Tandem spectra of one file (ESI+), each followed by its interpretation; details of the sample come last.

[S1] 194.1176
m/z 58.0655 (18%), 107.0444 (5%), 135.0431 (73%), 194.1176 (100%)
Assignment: [M]+ of C11H16NO2; best candidate, uncertain: (4-carboxyphenyl)methyl-trimethylazanium, C[N+](C)(C)Cc1ccc(C(=O)O)cc1. Eluted at 733 s.
Structure candidates for C11H16NO2 [M]+, most likely first: 0.58 (4-carboxyphenyl)methyl-trimethylazanium, C[N+](C)(C)Cc1ccc(C(=O)O)cc1 | 0.06 (3-carboxyphenyl)methyl-trimethylazanium, C[N+](C)(C)Cc1cccc(C(=O)O)c1 | 0.36 none of these
Assigned peaks: 58.0655: C3H8N+ | 135.0431: C8H7O2+ loss of C3H9N | 194.1176: precursor

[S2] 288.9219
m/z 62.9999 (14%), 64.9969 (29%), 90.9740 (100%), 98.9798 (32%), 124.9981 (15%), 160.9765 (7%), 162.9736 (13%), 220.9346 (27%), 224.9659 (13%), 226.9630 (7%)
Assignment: Likely inorganic or metal-containing ion. Eluted at 733 s.

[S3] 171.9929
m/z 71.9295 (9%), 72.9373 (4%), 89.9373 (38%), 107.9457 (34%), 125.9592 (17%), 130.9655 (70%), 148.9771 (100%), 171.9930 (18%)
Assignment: Likely inorganic or metal-containing ion. Eluted at 734 s.

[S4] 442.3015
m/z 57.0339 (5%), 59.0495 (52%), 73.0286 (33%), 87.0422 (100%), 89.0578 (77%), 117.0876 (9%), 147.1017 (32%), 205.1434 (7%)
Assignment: Tentative composition C20H44NO9+. This spectrum alone may not be enough to confirm it. Some main peaks are unassigned, so the spectrum may be mixed. Eluted at 736 s.

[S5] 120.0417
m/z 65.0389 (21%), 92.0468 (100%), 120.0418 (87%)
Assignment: Tentative composition C5H7NNaO+. Eluted at 740 s.
Assigned peaks: 65.0389: C5H5+ loss of H2NNaO | 92.0468: C4H7NNa+ loss of CO | 120.0418: precursor

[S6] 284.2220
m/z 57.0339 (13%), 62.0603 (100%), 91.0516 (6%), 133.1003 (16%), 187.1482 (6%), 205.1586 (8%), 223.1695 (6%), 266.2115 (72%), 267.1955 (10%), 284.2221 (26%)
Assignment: Likely formula C16H29NO3 ([M+H]+, ion C16H30NO3+). Eluted at 740 s.
Assigned peaks: 57.0339: C3H5O+ | 62.0603: C2H8NO+ | 133.1003: C10H13+ | 187.1482: C14H19+ loss of C2H11NO3 | 205.1586: C14H21O+ loss of C2H9NO2 | 266.2115: C16H28NO2+ loss of H2O | 284.2221: precursor

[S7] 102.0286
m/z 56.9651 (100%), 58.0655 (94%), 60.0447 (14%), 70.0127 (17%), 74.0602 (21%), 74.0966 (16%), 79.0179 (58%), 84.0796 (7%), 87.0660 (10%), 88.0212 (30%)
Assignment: No confident match or formula. Eluted at 746 s.

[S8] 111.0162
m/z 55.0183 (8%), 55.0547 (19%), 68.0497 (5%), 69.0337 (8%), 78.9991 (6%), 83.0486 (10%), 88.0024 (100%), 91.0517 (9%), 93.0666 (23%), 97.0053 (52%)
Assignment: Unassigned. Eluted at 748 s.

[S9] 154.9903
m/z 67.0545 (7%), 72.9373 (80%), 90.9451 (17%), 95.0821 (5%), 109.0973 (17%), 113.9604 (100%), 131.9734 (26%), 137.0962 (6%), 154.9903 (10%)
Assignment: Likely inorganic or metal-containing ion. Eluted at 751 s.

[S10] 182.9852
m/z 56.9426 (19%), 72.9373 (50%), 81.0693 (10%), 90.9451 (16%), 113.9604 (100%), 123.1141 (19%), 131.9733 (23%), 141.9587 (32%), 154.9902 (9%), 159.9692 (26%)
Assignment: Likely inorganic or metal-containing ion. Eluted at 753 s.

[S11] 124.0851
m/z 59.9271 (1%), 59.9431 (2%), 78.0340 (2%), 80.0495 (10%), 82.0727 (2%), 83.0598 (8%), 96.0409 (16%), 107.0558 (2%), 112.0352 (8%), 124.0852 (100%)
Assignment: Small ions: 83.0598 C4H7N2+, 80.0495 C5H6N+, 78.0340 C5H4N+. Eluted at 759 s.

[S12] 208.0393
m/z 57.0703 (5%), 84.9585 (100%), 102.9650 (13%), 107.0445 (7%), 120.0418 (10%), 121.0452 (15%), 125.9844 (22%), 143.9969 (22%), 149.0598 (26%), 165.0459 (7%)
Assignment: Likely inorganic or metal-containing ion. Eluted at 759 s.

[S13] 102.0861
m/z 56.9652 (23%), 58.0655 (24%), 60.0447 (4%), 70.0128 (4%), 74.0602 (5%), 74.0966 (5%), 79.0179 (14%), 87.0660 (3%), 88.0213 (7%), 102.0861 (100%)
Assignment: No annotation. Eluted at 760 s.

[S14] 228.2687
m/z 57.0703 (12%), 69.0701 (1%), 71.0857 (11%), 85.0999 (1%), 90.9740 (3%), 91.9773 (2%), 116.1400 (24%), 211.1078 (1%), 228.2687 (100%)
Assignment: Tentative composition C15H34N+. This spectrum alone may not be enough to confirm it. Eluted at 763 s.

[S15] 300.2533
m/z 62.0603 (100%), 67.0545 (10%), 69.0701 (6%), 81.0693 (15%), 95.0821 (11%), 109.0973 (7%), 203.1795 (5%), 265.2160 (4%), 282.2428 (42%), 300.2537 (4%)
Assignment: A weak lead: NAE 15:1;O, C17H33NO3, [M+H]+. Eluted at 766 s.
Assigned peaks: 62.0603: C2H8NO+ | 67.0545: C5H7+ | 69.0701: C5H9+ | 81.0693: C6H9+ | 203.1795: C15H23+ loss of C2H11NO3 | 265.2160: C17H29O2+ loss of H2O + NH3 | 300.2537: precursor

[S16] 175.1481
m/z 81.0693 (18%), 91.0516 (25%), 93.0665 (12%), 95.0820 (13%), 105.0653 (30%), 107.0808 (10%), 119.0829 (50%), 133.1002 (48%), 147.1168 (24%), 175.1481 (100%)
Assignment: Ion formula C13H19+; adduct and structure open. This scan alone may not settle the call. Eluted at 774 s.

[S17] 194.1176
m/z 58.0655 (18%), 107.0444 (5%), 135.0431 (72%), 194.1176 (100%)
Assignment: [M]+ of C11H16NO2; best candidate, uncertain: (4-carboxyphenyl)methyl-trimethylazanium, C[N+](C)(C)Cc1ccc(C(=O)O)cc1. Eluted at 777 s.
Structure candidates for C11H16NO2 [M]+, most likely first: 0.58 (4-carboxyphenyl)methyl-trimethylazanium, C[N+](C)(C)Cc1ccc(C(=O)O)cc1 | 0.06 (3-carboxyphenyl)methyl-trimethylazanium, C[N+](C)(C)Cc1cccc(C(=O)O)c1 | 0.36 none of these
Assigned peaks: 58.0655: C3H8N+ | 135.0431: C8H7O2+ loss of C3H9N | 194.1176: precursor

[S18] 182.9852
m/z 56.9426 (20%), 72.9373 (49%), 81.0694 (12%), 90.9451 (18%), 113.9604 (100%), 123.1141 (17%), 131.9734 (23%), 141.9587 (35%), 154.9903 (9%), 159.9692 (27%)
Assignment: Likely inorganic or metal-containing ion. Eluted at 779 s.

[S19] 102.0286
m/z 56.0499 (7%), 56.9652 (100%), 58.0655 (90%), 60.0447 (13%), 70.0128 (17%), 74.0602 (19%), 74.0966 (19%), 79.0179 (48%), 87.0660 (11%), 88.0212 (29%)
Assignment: No confident match or formula. Eluted at 784 s.

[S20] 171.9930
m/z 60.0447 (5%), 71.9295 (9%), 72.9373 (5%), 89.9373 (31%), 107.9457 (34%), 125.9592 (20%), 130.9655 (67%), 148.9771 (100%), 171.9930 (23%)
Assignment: Likely inorganic or metal-containing ion. Eluted at 785 s.

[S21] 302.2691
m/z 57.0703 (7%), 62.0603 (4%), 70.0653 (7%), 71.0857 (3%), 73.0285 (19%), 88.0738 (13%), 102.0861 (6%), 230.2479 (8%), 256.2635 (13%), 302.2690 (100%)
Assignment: Likely formula C17H35NO3 ([M+H]+, ion C17H36NO3+). Eluted at 787 s.
Assigned peaks: 57.0703: C4H9+ | 62.0603: C2H8NO+ | 70.0653: C4H8N+ | 71.0857: C5H11+ | 73.0285: C3H5O2+ | 230.2479: C14H32NO+ loss of C3H4O2 | 256.2635: C16H34NO+ loss of CH2O2 | 302.2690: precursor

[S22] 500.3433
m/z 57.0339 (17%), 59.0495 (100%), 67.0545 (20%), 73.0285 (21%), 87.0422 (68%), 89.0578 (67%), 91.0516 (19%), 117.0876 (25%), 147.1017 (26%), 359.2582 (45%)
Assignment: Small ions: 73.0285 C3H5O2+, 67.0545 C5H7+. Eluted at 788 s.

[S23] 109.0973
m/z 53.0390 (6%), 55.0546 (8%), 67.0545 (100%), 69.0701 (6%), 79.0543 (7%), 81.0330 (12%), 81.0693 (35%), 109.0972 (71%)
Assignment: Not annotated. Eluted at 788 s.

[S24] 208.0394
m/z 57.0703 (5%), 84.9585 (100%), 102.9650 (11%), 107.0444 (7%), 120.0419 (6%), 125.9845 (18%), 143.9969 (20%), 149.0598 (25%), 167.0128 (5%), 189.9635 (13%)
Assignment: Likely inorganic or metal-containing ion. Eluted at 793 s.

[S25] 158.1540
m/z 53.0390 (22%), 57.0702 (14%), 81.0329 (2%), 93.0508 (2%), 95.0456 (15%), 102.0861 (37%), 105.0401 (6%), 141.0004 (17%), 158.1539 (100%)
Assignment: Tentative composition C9H20NO+. Eluted at 795 s.

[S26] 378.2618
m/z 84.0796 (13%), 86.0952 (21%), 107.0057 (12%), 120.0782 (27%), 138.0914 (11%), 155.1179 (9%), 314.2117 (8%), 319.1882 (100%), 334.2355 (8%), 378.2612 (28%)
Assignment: Tentative composition C20H37NNaO4+. Eluted at 798 s.

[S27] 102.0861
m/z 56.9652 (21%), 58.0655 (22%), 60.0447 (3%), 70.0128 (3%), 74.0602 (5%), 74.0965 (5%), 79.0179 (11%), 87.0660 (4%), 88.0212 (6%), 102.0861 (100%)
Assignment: Not annotated. Eluted at 800 s.

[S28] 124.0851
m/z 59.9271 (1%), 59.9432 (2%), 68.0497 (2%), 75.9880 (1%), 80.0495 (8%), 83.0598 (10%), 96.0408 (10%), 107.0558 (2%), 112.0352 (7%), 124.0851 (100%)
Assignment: Small ions: 83.0598 C4H7N2+, 80.0495 C5H6N+, 68.0497 C4H6N+. Eluted at 811 s.

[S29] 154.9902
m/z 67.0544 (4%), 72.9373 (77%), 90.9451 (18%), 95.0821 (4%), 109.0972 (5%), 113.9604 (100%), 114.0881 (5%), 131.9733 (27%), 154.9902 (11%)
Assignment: Likely inorganic or metal-containing ion. Eluted at 814 s.

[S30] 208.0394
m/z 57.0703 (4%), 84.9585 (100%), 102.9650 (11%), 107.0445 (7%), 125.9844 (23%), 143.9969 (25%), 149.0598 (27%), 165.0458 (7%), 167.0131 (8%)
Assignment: Likely inorganic or metal-containing ion. Eluted at 818 s.

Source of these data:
Organism or sample type: Caenorhabditis elegans
Mass spectrometer: Q Exactive HF
Sample: material: spent medium (exo-metabolome); method: positive ion mode; genotype: cest-33 mutant
Project: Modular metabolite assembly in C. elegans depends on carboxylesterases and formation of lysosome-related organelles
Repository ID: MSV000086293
